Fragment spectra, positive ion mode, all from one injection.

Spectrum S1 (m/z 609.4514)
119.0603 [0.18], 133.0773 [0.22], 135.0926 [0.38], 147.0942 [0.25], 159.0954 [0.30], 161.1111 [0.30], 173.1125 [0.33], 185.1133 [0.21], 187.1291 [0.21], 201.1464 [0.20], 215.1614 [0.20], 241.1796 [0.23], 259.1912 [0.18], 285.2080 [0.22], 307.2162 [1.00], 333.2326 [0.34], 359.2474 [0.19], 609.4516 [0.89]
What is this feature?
Small ions: 119.0603 C7H7N2+. Retention 478 s.

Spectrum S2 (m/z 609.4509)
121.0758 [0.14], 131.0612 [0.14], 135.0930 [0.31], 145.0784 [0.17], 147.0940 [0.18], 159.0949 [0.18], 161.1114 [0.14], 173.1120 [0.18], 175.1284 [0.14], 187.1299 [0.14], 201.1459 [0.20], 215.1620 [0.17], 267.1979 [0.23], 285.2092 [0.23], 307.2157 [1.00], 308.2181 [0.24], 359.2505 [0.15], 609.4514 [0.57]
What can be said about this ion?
Unassigned. Retention 480 s.

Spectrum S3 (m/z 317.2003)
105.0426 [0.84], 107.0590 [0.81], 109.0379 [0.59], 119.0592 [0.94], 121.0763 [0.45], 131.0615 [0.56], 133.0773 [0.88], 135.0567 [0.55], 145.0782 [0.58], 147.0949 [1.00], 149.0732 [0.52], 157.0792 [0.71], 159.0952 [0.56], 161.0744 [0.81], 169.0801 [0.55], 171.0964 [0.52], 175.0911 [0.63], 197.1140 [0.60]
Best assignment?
No annotation. Retention 482 s.

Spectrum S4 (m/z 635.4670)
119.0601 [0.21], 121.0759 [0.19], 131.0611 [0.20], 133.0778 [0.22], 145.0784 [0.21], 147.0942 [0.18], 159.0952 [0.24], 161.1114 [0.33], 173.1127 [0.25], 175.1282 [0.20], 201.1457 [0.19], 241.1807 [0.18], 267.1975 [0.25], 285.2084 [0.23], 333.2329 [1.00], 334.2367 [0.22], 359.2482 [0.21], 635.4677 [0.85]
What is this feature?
Small ions: 119.0601 C7H7N2+. Retention 490 s.

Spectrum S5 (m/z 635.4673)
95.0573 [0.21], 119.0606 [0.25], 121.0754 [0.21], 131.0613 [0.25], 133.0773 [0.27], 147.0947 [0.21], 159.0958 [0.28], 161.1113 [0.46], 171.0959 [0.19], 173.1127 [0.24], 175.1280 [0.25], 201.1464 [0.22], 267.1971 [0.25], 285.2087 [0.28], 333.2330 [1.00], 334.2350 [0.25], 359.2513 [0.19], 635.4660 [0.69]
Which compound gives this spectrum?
Small ions: 119.0606 C7H7N2+. Retention 493 s.

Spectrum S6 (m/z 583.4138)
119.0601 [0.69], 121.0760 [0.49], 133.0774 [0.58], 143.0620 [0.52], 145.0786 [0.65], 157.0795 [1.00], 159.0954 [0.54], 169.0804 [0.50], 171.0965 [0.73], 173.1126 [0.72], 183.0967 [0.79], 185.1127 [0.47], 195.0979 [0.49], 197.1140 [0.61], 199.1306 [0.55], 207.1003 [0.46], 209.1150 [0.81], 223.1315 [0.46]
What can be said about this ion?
Small ions: 119.0601 C7H7N2+. Retention 493 s.

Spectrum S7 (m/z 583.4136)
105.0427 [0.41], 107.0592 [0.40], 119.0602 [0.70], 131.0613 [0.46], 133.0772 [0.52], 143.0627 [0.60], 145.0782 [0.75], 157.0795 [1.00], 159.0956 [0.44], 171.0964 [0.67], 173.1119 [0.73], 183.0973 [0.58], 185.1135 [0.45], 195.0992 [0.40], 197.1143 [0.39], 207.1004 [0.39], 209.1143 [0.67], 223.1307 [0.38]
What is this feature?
Small ions: 119.0602 C7H7N2+. Retention 494 s.

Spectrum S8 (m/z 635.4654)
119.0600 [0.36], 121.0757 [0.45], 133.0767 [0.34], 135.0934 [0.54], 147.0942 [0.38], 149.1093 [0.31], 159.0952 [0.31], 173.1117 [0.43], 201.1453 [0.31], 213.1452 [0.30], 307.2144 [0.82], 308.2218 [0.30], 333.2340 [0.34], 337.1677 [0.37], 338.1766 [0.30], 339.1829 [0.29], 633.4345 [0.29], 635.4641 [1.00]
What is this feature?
Small ions: 119.0600 C7H7N2+. Retention 496 s.

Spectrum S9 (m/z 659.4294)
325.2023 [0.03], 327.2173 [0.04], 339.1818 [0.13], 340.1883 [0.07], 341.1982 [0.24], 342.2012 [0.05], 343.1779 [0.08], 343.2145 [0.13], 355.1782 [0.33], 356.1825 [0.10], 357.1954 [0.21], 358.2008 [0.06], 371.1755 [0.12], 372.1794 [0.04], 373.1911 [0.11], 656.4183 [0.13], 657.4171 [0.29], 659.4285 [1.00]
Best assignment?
Best ion formula, uncertain: C40H60NaO6+. A better scan would help confirm this. Retention 498 s.

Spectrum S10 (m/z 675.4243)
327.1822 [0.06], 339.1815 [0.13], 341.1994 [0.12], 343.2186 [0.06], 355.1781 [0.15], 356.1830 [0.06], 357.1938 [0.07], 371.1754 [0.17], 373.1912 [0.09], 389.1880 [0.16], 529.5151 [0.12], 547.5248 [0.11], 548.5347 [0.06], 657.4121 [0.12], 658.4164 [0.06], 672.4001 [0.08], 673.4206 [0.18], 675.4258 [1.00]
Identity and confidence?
Precursor loses H2O to 657.4121. Retention 501 s.

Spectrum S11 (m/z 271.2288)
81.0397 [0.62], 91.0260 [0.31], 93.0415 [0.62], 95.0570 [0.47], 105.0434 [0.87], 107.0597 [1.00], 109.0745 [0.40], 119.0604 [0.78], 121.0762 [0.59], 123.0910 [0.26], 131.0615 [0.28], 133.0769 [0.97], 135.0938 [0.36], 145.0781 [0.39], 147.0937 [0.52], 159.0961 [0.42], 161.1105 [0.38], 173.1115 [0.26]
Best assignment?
No confident match or formula. Retention 502 s.

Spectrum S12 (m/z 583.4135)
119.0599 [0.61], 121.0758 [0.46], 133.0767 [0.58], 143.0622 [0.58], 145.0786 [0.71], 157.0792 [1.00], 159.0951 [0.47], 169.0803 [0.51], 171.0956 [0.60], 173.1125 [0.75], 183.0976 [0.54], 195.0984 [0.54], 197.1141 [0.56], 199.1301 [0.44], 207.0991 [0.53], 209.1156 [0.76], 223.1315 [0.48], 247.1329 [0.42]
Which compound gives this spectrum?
Small ions: 119.0599 C7H7N2+. Retention 505 s.

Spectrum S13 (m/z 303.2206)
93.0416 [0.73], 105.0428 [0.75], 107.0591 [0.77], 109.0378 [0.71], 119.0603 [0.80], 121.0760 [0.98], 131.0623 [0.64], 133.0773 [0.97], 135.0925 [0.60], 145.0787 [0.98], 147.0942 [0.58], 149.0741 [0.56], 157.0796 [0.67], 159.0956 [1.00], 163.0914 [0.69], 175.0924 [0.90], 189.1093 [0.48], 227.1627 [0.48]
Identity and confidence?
Not annotated. Retention 508 s.

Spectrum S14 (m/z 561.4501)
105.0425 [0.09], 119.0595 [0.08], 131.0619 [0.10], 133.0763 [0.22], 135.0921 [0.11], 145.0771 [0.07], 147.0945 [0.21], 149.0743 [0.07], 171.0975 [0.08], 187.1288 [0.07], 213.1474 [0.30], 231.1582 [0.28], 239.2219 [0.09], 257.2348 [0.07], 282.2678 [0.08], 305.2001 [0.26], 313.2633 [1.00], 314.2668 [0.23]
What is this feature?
Small ions: 135.0921 C8H11N2+. Retention 509 s.

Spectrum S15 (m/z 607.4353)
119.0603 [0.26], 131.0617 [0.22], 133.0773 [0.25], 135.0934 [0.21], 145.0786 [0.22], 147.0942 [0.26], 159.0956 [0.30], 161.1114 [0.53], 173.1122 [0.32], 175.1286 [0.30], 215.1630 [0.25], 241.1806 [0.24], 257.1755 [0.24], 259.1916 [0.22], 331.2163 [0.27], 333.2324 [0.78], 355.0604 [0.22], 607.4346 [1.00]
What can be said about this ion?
Small ions: 119.0603 C7H7N2+. Retention 511 s.

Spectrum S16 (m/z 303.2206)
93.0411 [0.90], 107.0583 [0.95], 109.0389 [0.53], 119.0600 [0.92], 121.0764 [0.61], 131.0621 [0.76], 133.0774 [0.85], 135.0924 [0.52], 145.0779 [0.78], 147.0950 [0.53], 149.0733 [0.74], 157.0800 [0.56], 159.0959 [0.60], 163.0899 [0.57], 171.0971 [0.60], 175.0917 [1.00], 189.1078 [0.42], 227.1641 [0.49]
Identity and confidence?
Not annotated. Retention 514 s.

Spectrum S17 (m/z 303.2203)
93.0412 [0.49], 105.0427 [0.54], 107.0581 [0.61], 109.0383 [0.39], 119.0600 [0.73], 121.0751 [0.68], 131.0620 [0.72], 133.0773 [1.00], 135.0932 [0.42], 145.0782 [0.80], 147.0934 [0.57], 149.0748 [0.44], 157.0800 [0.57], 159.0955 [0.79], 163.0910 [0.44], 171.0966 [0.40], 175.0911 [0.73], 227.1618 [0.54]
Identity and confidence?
No annotation. Retention 516 s.

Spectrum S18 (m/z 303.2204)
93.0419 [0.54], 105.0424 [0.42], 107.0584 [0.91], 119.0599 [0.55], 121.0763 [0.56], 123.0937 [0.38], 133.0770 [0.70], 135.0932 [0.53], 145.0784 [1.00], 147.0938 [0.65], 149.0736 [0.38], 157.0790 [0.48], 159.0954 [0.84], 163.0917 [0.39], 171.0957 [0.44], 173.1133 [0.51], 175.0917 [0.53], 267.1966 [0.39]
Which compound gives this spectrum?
Unknown. Retention 517 s.

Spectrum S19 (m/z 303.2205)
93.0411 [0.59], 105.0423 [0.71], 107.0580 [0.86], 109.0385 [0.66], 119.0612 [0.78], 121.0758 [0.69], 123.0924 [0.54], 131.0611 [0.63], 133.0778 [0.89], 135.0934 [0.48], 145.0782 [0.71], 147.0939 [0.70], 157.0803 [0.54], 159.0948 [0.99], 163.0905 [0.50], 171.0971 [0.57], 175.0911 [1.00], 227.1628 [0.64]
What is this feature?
Unassigned. Retention 519 s.

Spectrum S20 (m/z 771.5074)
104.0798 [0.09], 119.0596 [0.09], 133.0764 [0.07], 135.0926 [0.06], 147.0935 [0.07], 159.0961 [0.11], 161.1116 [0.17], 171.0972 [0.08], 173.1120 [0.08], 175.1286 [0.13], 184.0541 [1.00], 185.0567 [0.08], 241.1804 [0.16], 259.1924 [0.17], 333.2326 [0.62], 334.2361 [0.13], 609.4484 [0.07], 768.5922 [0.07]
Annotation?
Unknown. Retention 521 s.

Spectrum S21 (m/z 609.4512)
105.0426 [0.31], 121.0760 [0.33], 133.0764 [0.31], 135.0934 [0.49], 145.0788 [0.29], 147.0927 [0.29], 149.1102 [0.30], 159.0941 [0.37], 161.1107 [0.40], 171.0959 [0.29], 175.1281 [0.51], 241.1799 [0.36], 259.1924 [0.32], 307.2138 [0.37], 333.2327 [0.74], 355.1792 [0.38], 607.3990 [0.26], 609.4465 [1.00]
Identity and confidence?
Unknown. Retention 522 s.

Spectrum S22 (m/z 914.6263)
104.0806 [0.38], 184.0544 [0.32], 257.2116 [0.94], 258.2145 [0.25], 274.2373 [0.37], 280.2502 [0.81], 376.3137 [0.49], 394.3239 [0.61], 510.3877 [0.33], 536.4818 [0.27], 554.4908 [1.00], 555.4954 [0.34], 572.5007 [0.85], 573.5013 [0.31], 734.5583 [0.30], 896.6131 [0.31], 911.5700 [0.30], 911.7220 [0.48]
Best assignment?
Precursor loses H2O to 896.6131. Retention 525 s.

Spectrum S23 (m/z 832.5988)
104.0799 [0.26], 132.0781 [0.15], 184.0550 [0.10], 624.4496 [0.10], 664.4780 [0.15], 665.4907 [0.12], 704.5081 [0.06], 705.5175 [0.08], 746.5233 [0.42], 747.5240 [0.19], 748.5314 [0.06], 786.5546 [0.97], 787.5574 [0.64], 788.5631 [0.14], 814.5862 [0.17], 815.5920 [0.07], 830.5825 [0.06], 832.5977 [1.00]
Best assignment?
Precursor loses H2O to 814.5862, C2H6O to 786.5546. Retention 535 s.

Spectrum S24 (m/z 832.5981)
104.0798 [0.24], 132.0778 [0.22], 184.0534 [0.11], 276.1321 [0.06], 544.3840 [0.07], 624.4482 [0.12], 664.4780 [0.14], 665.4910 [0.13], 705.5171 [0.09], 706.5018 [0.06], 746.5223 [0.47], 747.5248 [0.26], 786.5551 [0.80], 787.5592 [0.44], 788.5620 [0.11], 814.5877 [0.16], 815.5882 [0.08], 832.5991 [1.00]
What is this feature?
Precursor loses H2O to 814.5877, C2H6O to 786.5551. Retention 536 s.

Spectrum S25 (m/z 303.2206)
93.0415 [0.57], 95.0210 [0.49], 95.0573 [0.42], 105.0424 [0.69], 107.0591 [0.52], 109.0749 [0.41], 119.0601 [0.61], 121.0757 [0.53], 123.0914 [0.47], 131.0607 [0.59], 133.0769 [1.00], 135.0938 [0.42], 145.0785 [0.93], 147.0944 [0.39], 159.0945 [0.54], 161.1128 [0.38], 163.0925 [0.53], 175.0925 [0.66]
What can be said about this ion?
No annotation. Retention 545 s.

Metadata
Species: Sarcophyton glaucum
Acquired on: maXis
Study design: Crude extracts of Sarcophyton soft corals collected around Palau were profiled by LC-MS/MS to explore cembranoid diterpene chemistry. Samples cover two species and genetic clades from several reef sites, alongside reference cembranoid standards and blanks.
Sample metadata: method: C18 reverse phase, ESI positive, maXis; extract: dichloromethane-methanol (1:1); strain: S. glaucum clade D; latitude and longitude as deposited: 7.08 N, 134.26 E; setting: Turtle Cove; material: soft coral crude extract
Title: Sarcophyton coral samples from Palau
Keywords: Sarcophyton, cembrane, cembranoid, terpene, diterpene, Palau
